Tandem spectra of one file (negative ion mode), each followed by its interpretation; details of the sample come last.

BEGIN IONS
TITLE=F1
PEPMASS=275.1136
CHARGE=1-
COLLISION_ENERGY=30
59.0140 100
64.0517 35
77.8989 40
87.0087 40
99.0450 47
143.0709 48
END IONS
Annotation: Ion formula probably C12H19O7-. The spectrum may be mixed. Retention time: 7.2 min.
Peaks: 59.0140 = C2H3O2-; 87.0087 = C3H3O3-; 99.0450 = C5H7O2-; 143.0709 = C7H11O3-

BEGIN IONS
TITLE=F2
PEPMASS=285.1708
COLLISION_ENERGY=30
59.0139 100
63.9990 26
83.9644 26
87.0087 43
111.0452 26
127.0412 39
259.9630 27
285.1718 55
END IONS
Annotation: Ion formula C15H25O5-; adduct and structure open. A better scan would help confirm this. The spectrum may be mixed. Retention time: 7.3 min.
Peaks: 59.0139 = C2H3O2-; 87.0087 = C3H3O3-; 111.0452 = C6H7O2-; 285.1718 = C15H25O5- (precursor)

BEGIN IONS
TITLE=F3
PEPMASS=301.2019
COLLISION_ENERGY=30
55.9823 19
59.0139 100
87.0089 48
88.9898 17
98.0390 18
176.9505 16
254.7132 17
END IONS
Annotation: Ion formula C16H29O5-; adduct and structure open. A better scan would help confirm this. The spectrum may be mixed. Retention time: 7.3 min.
Peaks: 59.0139 = C2H3O2-; 87.0089 = C3H3O3-

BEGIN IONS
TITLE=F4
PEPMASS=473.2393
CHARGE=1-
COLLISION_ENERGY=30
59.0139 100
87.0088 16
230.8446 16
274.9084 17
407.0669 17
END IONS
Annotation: Ion formula probably C23H37O10-. A better scan would help confirm this. The spectrum may be mixed. Retention time: 7.3 min.
Peaks: 59.0139 = C2H3O2-; 87.0088 = C3H3O3-

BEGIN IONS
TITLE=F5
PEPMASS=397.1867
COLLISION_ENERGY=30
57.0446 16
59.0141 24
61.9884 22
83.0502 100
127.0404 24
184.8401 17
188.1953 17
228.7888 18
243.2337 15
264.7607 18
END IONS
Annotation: Ion formula probably C20H29O8-. A better scan would help confirm this. The spectrum may be mixed. Retention time: 7.3 min.
Peaks: 59.0141 = C2H3O2-; 83.0502 = C5H7O-; 127.0404 = C6H7O3-

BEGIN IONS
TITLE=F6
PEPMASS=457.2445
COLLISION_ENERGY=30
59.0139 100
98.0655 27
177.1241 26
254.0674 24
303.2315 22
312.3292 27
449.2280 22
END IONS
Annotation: Ion formula probably C23H37O9-. A better scan would help confirm this. Some main peaks are unassigned, so the spectrum may be mixed. The spectrum may be mixed. Retention time: 7.3 min.

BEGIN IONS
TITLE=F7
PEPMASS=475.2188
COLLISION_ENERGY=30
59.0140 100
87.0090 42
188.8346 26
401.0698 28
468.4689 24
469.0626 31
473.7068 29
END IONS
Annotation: Ion formula probably C22H35O11-. A better scan would help confirm this. The spectrum may be mixed. Retention time: 7.3 min.
Peaks: 59.0140 = C2H3O2-; 87.0090 = C3H3O3-

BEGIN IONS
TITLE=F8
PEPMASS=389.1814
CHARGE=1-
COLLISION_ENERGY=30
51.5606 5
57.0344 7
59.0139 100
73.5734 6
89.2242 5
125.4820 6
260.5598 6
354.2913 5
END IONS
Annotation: Ion formula C18H29O9-; adduct and structure open. The spectrum may be mixed. Retention time: 7.3 min.
Peaks: 57.0344 = C3H5O-; 59.0139 = C2H3O2-

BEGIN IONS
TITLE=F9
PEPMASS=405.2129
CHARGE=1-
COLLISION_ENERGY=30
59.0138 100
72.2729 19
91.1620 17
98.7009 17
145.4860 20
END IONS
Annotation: Ion formula probably C19H33O9-. A better scan would help confirm this. The spectrum may be mixed. Retention time: 7.3 min.
Peaks: 59.0138 = C2H3O2-

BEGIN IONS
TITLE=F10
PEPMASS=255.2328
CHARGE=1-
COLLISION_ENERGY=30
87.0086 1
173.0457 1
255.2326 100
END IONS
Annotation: Ion formula probably C16H31O2-. A better scan would help confirm this. Retention time: 7.4 min.

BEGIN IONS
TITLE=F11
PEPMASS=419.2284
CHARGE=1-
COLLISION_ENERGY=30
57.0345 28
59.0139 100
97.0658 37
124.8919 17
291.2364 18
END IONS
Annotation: Ion formula probably C20H35O9-. The spectrum may be mixed. Retention time: 7.2 min.
Peaks: 57.0345 = C3H5O-; 59.0139 = C2H3O2-; 97.0658 = C6H9O-

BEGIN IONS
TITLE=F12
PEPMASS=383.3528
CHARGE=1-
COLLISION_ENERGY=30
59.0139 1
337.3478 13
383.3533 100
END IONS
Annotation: Ion formula C24H47O3-; adduct and structure open. Likely class: Fatty Acyls. Retention time: 7.2 min.
Peaks: 59.0139 = C2H3O2-; 337.3478 = C23H45O-; 383.3533 = C24H47O3- (precursor)

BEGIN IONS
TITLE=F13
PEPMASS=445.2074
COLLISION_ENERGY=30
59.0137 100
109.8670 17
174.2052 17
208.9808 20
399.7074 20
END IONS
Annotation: Ion formula probably C21H33O10-. A better scan would help confirm this. The spectrum may be mixed. Retention time: 7.4 min.
Peaks: 59.0137 = C2H3O2-

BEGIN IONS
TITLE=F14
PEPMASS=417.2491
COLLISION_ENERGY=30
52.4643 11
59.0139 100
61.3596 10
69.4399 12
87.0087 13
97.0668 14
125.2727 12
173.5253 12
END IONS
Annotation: Ion formula probably C21H37O8-. The spectrum may be mixed. Retention time: 7.4 min.
Peaks: 59.0139 = C2H3O2-; 87.0087 = C3H3O3-; 97.0668 = C6H9O-

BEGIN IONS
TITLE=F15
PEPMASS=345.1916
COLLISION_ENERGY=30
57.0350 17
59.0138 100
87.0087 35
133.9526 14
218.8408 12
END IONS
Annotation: Ion formula probably C17H29O7-. The spectrum may be mixed. Retention time: 7.2 min.
Peaks: 57.0350 = C3H5O-; 59.0138 = C2H3O2-; 87.0087 = C3H3O3-

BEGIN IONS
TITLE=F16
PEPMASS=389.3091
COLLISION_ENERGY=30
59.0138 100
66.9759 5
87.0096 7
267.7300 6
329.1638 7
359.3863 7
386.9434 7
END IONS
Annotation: Tentative formulas, best first: C22H45O3S- (39% of fragment height). The spectrum may be mixed. Retention time: 7.2 min.

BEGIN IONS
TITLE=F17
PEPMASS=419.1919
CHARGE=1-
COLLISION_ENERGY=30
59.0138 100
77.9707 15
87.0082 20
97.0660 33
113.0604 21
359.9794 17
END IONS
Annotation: Ion formula C19H31O10-; adduct and structure open. A better scan would help confirm this. The spectrum may be mixed. Retention time: 7.3 min.
Peaks: 59.0138 = C2H3O2-; 87.0082 = C3H3O3-; 97.0660 = C6H9O-; 113.0604 = C6H9O2-

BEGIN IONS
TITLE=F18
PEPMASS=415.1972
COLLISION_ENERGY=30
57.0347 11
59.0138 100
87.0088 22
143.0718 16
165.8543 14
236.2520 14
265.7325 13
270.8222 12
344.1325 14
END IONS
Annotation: Ion formula probably C20H31O9-. The spectrum may be mixed. Retention time: 7.3 min.
Peaks: 57.0347 = C3H5O-; 59.0138 = C2H3O2-; 87.0088 = C3H3O3-; 143.0718 = C7H11O3-

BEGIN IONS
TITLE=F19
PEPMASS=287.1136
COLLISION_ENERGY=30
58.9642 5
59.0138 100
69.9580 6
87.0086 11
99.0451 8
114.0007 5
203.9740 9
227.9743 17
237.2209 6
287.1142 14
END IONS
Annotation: Ion formula probably C13H19O7-. The spectrum may be mixed. Retention time: 7.2 min.
Peaks: 59.0138 = C2H3O2-; 87.0086 = C3H3O3-; 99.0451 = C5H7O2-; 287.1142 = C13H19O7- (precursor)

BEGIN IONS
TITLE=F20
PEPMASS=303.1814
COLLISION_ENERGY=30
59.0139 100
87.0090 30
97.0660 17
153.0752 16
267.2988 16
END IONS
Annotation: Ion formula probably C15H27O6-. The spectrum may be mixed. Retention time: 7.3 min.
Peaks: 59.0139 = C2H3O2-; 87.0090 = C3H3O3-; 97.0660 = C6H9O-

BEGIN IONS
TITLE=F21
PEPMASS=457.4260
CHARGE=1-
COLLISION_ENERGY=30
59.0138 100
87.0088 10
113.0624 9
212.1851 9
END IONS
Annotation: Ion formula probably C28H57O4-. A better scan would help confirm this. The spectrum may be mixed. Retention time: 7.4 min.
Peaks: 59.0138 = C2H3O2-; 87.0088 = C3H3O3-

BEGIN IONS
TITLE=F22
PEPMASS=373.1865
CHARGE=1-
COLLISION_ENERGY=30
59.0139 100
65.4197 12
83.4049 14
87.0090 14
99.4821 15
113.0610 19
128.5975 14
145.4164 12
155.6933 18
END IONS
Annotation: Ion formula C18H29O8-; adduct and structure open. Retention time: 7.4 min.
Peaks: 59.0139 = C2H3O2-; 87.0090 = C3H3O3-; 113.0610 = C6H9O2-

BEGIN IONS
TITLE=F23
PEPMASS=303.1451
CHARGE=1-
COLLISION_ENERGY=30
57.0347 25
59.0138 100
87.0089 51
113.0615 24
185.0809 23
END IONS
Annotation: Ion formula probably C14H23O7-. The spectrum may be mixed. Retention time: 7.3 min.
Peaks: 57.0347 = C3H5O-; 59.0138 = C2H3O2-; 87.0089 = C3H3O3-; 113.0615 = C6H9O2-

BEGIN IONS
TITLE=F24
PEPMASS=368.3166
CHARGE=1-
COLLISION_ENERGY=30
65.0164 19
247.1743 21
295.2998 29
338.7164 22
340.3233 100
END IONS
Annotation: Ion formula C22H42NO3-; adduct and structure open. Retention time: 7.3 min.

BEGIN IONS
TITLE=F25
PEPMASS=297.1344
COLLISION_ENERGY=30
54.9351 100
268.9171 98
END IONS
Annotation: Ion formula probably C15H21O6-. A better scan would help confirm this. The spectrum may be mixed. Retention time: 7.2 min.

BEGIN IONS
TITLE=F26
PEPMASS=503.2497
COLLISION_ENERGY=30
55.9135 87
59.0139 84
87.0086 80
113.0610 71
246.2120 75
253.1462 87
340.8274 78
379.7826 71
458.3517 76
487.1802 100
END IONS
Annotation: Ion formula probably C24H39O11-. Another ion of the same compound would help confirm this. The spectrum may be mixed. Retention time: 7.3 min.

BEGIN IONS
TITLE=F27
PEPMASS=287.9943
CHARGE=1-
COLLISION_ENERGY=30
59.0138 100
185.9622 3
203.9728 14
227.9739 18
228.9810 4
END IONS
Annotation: Mass differences fit C2H4O2 to 227.9739. Tentative formulas, best first: C8H8N3O5P2- (81% of fragment height); C6H11NO8PS- (81% of fragment height). If right, neutral C8H9N3O5P2, [M-H]-. Under C8H8N3O5P2-: fragments: 227.9739 C6H4N3O3P2-, 203.9728 C4H4N3O3P2-, 59.0138 C2H3O2-. Retention time: 7.3 min.

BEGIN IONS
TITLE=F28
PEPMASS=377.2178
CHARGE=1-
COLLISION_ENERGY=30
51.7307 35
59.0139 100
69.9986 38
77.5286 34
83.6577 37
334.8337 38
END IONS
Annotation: Ion formula C18H33O8-; adduct and structure open. A better scan would help confirm this. Some main peaks are unassigned, so the spectrum may be mixed. The spectrum may be mixed. Retention time: 7.4 min.

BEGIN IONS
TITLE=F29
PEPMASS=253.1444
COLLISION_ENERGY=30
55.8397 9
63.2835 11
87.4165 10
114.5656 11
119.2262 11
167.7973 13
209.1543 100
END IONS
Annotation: C14H21O4-; most likely C14H22O4 as [M-H]-. No structure assigned. A better scan would help confirm this. The spectrum may be mixed. Retention time: 7.4 min.
Candidates for C14H22O4 [M-H]-, with the chance of each: C=C1C(=O)OC(CCCCCCCC)C1C(=O)O: 0.23; none of these: 0.77
Peaks: 209.1543 = C13H21O2-

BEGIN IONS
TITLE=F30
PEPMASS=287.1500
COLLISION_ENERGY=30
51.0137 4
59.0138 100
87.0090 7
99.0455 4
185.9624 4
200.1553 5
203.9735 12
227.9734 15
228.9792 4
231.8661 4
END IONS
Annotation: Ion formula probably C14H23O6-. The spectrum may be mixed. Retention time: 7.3 min.
Peaks: 59.0138 = C2H3O2-; 87.0090 = C3H3O3-; 99.0455 = C5H7O2-

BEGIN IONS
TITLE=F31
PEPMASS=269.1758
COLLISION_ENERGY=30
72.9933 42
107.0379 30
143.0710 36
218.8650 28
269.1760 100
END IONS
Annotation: Ion formula probably C15H25O4-. The spectrum may be mixed. Retention time: 7.3 min.
Peaks: 72.9933 = C2HO3-; 143.0710 = C7H11O3-; 269.1760 = C15H25O4- (precursor)

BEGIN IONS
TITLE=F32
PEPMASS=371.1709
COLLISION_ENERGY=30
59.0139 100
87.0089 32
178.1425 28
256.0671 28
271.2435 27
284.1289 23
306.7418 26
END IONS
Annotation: Ion formula probably C18H27O8-. The spectrum may be mixed. Retention time: 7.3 min.
Peaks: 59.0139 = C2H3O2-; 87.0089 = C3H3O3-

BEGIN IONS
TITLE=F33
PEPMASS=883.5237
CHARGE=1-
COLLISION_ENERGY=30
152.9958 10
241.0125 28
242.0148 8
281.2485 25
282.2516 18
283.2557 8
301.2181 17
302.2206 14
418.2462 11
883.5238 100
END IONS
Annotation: Probably PI 38:6, C47H79O13P, as [M-H]-. What was isolated is the M+2 isotope of that ion. Retention time: 7.4 min.

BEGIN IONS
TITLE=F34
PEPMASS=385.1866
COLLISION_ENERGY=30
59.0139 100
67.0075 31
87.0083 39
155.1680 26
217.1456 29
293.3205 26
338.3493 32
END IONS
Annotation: Ion formula C19H29O8-; adduct and structure open. A better scan would help confirm this. The spectrum may be mixed. Retention time: 7.3 min.

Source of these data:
Organism or sample type: Caenorhabditis elegans
MS platform: Thermo Orbitrap ID-X Tribrid
Material: whole worms (day 1 adults)
Method: negative mode lipidomics, C18
Medium: NGM plates with OP50, 51 mM NaCl
Time: day 1 adult
Genotype: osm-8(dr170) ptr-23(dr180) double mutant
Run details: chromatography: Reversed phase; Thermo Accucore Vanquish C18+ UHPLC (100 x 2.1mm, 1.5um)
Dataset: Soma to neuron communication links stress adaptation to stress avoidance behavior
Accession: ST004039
